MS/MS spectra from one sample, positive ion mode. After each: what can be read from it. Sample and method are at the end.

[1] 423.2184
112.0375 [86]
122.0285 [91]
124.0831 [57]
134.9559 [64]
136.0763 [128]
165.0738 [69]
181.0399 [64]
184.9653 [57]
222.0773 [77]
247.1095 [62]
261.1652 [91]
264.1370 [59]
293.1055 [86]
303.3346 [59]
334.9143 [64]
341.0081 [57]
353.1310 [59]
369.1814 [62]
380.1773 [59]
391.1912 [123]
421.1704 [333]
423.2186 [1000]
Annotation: Ion formula probably C26H32ClN2O+. A better scan would help confirm this. Retention 2.6 min.

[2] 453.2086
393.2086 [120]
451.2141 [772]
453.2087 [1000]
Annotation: Ion formula C18H38KO10+; adduct and structure open. This ion alone may not settle the call. Retention 2.6 min.

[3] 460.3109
89.0566 [66]
91.0718 [21]
130.0471 [23]
133.0859 [123] "C6H13O3+"
135.1028 [28]
142.0165 [20]
177.1117 [43]
178.1172 [42]
195.1181 [21]
221.1148 [22]
221.1390 [38] "C10H21O5+"
243.1587 [25] "C13H23O4+"
250.1382 [23]
273.9898 [31]
297.0044 [21]
309.1889 [23]
327.2124 [26]
371.2288 [30]
415.2539 [329] "C18H39O10+ (C2H7N lost)"
416.2572 [67]
439.2050 [47]
460.3085 [1000] "C20H46NO10+ (precursor)"
Annotation: Ion C20H46NO10+, likely [M+NH4]+ of C20H42O10; structure open. Likely class: Organooxygen compounds. A better scan would help confirm this. (p = 0.80). Retention 2.6 min.
Candidates for C20H42O10 [M+NH4]+, with the chance of each: PEG-10EO, CCOCCOCCOCCOCCOCCOCCOCCOCCOCCO 39%; other 61%

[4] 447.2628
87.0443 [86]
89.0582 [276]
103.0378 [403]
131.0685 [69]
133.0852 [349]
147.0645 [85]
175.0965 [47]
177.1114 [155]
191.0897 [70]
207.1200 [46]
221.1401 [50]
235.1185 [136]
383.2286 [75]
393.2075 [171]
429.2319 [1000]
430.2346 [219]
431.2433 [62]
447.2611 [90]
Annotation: Small ions: 103.0378 C4H7O3+, 87.0443 C4H7O2+. Retention 2.7 min.

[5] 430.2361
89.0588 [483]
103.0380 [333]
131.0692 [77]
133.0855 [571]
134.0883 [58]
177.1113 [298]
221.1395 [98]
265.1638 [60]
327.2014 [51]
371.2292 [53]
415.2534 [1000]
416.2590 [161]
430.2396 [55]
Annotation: Small ions: 103.0380 C4H7O3+, 89.0588 C4H9O2+. Often a marker: 89.0588 (polyethylene glycol unit); isomers are possible. Retention 2.7 min.

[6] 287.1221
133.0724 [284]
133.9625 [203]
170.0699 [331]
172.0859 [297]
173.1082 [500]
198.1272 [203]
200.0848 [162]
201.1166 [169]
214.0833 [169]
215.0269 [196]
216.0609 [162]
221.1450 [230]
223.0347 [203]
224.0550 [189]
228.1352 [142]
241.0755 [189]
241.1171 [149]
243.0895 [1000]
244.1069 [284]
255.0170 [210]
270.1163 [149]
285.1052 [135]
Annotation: Precursor loses CH2O2 to 241.1171. Small ions: 172.0859 C10H10N3+. Retention 2.7 min.

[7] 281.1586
86.0966 [79]
89.0578 [99]
95.0821 [83]
103.0382 [838] "C4H7O3+ (C8H18O4 lost)"
117.0894 [99]
131.0693 [1000] "C6H11O3+ (C6H14O4 lost)"
147.1161 [79] "C11H15+ (CH10O7 lost)"
156.0764 [93]
161.0940 [86]
163.0060 [86]
163.1007 [99]
175.1058 [142]
193.1054 [89] "C8H17O5+ (C4H8O2 lost)"
207.1210 [202] "C9H19O5+ (C3H6O2 lost)"
224.0313 [106]
235.1120 [76]
238.7604 [76]
241.0341 [76]
245.0037 [79]
253.2557 [83]
263.1504 [113]
281.1615 [321] "C12H25O7+ (precursor)"
Annotation: Ion formula probably C12H25O7+. (p = 0.60). Retention 2.7 min.
Candidates for C12H24O7 [M+H]+, with the chance of each: CCOC(=O)COCCOCCOCCOCCO 8%; CC(OCCCOCCOCCOCCO)C(=O)O (in silico) 5%; COC(=O)CCOCCOCCOCCOCCO 4%; other 83%

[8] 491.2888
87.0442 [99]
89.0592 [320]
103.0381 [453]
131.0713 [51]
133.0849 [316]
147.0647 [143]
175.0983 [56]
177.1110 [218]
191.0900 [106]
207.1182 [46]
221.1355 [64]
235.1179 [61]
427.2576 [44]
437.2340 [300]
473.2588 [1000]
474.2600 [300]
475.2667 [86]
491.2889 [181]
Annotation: Ion formula probably C28H44O5P+. This spectrum alone may not be enough to confirm it. Retention 2.8 min.

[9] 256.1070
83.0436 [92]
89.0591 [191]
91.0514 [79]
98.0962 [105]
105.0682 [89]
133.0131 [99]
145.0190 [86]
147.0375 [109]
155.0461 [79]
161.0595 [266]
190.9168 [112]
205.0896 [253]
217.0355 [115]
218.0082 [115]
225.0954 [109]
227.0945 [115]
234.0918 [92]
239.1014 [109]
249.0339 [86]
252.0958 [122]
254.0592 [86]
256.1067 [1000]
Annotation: Small ions: 98.0962 C6H12N+, 89.0591 C4H9O2+. Often a marker: 89.0591 (polyethylene glycol unit); isomers are possible. Retention 2.8 min.

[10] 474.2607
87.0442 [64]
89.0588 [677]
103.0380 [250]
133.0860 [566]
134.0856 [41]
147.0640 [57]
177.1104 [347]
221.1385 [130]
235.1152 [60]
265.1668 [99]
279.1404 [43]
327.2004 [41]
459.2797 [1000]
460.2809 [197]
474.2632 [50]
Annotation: Small ions: 133.0860 C6H13O3+, 103.0380 C4H7O3+, 89.0588 C4H9O2+, 87.0442 C4H7O2+. Often a marker: 133.0860 (polyethylene glycol unit), 89.0588 (polyethylene glycol unit); isomers are possible. Retention 2.8 min.

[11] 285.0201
92.0486 [128] "C6H6N+ (*c1ccc(N)cc1)"
108.0438 [46] "C6H6NO+ (C4H4ClN3OS lost)"
156.0111 [1000] "C6H6NO2S+ (*S(=O)(=O)c1ccc(N)cc1)"
285.0182 [604] "C10H10ClN4O2S+ (precursor)"
Annotation: [M+H]+ of C10H9ClN4O2S, probably Sulfachloropyridazine, Nc1ccc(S(=O)(=O)Nc2ccc(Cl)nn2)cc1. (p = 0.73). Retention 2.8 min.
Candidates for C10H9ClN4O2S [M+H]+, with the chance of each: Sulfachloropyridazine, Nc1ccc(S(=O)(=O)Nc2ccc(Cl)nn2)cc1 73%; Sulfaclozine, Nc1ccc(S(=O)(=O)Nc2cncc(Cl)n2)cc1 9%; other 18%

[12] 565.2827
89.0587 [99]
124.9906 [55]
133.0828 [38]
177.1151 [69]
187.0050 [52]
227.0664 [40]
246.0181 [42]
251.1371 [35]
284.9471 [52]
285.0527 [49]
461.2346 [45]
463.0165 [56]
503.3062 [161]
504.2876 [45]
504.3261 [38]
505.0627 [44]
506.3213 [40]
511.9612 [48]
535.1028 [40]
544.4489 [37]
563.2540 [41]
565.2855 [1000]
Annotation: Ion formula probably C24H46NaO13+. This ion alone may not settle the call. Retention 2.8 min.

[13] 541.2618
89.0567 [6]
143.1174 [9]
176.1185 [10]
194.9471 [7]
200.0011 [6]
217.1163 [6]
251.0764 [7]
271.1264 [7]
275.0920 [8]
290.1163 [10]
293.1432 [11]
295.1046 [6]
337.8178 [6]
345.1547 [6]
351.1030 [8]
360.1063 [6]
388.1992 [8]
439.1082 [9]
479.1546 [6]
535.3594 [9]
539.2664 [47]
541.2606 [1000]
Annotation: Ion formula probably C22H46KO12+. A better scan would help confirm this. Retention 2.8 min.

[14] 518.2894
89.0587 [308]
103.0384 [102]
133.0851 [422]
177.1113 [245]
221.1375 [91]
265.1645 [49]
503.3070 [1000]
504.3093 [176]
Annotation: Small ions: 103.0384 C4H7O3+, 89.0587 C4H9O2+. Often a marker: 89.0587 (polyethylene glycol unit); isomers are possible. Retention 2.9 min.

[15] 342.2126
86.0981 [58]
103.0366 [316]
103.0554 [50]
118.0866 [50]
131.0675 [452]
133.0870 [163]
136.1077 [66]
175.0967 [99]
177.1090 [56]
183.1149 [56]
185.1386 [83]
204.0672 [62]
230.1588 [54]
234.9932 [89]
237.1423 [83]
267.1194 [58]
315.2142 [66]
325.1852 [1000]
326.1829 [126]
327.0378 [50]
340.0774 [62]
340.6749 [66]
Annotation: Ion formula C14H32NO8+; adduct and structure open. A better scan would help confirm this. Retention 2.9 min.

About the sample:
Sample origin: Homo sapiens
Instrument: maXis
Study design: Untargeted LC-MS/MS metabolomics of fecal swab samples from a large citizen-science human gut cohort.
Clinical group: healthy
Material: feces
Extract: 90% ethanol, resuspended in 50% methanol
Dataset: AmericanGut3K dataset
Accession: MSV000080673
